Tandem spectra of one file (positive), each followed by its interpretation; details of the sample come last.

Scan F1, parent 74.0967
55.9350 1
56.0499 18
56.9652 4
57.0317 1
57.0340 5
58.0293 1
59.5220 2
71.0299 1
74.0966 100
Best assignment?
Best ion formula, uncertain: C4H12N+. This scan alone may not settle the call. Elutes at 9.0 min.

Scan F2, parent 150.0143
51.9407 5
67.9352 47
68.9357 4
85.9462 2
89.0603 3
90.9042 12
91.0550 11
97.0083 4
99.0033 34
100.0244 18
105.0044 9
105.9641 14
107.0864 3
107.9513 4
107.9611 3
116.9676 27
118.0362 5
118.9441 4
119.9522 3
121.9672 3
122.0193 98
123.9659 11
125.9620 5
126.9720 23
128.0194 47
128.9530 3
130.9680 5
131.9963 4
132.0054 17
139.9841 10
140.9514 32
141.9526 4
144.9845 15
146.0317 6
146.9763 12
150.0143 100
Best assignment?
Likely inorganic or metal-containing ion. This scan alone may not settle the call. Elutes at 8.9 min.

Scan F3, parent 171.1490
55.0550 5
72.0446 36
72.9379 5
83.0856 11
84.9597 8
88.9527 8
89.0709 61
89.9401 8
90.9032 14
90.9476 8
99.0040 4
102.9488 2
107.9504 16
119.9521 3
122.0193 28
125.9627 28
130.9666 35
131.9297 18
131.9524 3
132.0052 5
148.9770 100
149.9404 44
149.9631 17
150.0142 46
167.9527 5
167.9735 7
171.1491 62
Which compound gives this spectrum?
Composition C9H19N2O+; not identified further. This scan alone may not settle the call. Much of the strong signal is not assigned to this ion. Elutes at 8.8 min.

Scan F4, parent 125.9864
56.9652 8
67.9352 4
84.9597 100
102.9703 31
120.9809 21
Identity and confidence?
Likely calcium adduct ion: CaC3H4NO2+. Elutes at 9.0 min.

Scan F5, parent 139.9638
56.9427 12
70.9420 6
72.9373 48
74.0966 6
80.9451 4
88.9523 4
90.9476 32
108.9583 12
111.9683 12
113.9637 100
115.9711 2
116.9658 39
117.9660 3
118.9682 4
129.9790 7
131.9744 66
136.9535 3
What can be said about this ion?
Likely inorganic or metal-containing ion. Elutes at 8.9 min.

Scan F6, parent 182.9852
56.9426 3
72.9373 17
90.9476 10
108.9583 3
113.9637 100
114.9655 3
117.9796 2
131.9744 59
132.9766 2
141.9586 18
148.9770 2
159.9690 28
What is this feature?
Likely inorganic or metal-containing ion. Elutes at 8.8 min.

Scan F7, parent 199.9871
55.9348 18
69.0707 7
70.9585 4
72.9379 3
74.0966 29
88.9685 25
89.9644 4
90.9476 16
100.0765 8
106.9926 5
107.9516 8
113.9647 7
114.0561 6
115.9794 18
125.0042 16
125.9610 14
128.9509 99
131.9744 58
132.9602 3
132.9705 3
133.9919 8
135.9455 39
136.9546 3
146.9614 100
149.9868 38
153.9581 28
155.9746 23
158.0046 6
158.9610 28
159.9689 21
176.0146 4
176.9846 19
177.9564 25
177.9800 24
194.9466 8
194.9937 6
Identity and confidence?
Likely inorganic or metal-containing ion. Elutes at 8.9 min.

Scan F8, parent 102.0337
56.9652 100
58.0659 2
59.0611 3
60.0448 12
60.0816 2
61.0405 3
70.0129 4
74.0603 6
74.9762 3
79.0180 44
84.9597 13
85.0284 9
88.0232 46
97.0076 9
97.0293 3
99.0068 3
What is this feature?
No annotation. Elutes at 9.0 min.

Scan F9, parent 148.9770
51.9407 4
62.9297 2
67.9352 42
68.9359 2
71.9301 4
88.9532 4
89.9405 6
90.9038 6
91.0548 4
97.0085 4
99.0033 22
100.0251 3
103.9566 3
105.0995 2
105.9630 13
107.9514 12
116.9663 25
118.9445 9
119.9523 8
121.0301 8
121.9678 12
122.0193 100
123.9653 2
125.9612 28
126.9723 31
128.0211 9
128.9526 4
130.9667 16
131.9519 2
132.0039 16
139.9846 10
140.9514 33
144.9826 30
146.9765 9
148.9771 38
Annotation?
Likely inorganic or metal-containing ion. Elutes at 8.9 min.

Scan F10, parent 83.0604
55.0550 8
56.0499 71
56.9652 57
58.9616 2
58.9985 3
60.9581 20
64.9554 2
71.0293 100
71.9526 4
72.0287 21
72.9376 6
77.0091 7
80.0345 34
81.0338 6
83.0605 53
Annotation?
Best ion formula, uncertain: C4H7N2+. The call may need more than this one scan. Much of the strong signal is not assigned to this ion. Elutes at 8.9 min.

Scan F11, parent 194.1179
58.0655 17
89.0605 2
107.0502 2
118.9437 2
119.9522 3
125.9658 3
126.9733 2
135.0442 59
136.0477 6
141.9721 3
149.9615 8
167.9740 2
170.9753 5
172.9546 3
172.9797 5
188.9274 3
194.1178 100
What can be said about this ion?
Best ion formula, uncertain: C11H16NO2+. Elutes at 9.0 min.
Peaks: 58.0655 = C3H8N+ (loss of C8H8O2); 135.0442 = C8H7O2+ (loss of C3H9N); 194.1178 = C11H16NO2+ (precursor)
Possible structures for C11H16NO2 [M]+ (probability): (3-carboxyphenyl)methyl-trimethylazanium, C[N+](C)(C)Cc1cccc(C(=O)O)c1, p=0.35; (4-carboxyphenyl)methyl-trimethylazanium, C[N+](C)(C)Cc1ccc(C(=O)O)cc1, p=0.05; other, p=0.60

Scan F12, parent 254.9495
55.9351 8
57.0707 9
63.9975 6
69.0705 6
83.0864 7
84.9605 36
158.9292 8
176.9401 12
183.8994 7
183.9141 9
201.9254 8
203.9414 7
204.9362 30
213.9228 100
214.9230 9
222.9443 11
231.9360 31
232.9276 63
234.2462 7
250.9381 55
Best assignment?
Likely inorganic or metal-containing ion. Elutes at 8.9 min.

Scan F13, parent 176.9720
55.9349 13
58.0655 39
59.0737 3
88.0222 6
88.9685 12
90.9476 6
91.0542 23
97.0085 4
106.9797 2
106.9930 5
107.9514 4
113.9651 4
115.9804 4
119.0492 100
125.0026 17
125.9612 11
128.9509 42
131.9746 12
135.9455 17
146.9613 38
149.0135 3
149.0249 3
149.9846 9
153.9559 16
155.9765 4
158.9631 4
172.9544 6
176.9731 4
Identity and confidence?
Likely inorganic or metal-containing ion. Elutes at 8.8 min.

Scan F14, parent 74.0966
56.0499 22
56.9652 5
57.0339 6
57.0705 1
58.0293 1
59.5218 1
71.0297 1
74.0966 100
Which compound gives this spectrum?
Best ion formula, uncertain: C4H12N+. Elutes at 8.8 min.

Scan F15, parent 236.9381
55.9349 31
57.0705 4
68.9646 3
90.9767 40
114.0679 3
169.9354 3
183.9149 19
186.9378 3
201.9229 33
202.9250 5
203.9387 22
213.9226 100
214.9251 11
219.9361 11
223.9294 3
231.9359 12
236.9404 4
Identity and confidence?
Likely inorganic or metal-containing ion. Elutes at 9.0 min.

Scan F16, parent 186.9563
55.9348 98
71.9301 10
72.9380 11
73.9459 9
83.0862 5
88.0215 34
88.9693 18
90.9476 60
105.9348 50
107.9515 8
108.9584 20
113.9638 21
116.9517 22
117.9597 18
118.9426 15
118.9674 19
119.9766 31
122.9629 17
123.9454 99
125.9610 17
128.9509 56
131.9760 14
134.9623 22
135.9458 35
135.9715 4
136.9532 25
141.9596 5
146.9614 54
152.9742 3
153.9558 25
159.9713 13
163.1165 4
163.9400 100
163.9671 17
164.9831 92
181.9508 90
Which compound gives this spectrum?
Likely inorganic or metal-containing ion. Elutes at 8.9 min.

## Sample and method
Species: Mus musculus
Mass spectrometer: Q-Exactive
Study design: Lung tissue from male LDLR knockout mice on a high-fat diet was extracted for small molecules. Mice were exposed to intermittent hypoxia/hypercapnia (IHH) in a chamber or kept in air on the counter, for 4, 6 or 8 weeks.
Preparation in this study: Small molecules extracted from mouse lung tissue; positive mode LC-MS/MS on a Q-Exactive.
Time: 4 weeks
Treatment: intermittent hypoxia/hypercapnia (IHH)
Setting: In chamber
Latitude and longitude as deposited: 32.84 N, 117.26 W
Genotype: LDLR knockout
Method: positive mode LC-MS/MS, Q-Exactive
Medium: high-fat diet
Material: lung tissue
Dataset: Mouse Lung Tissue Extract
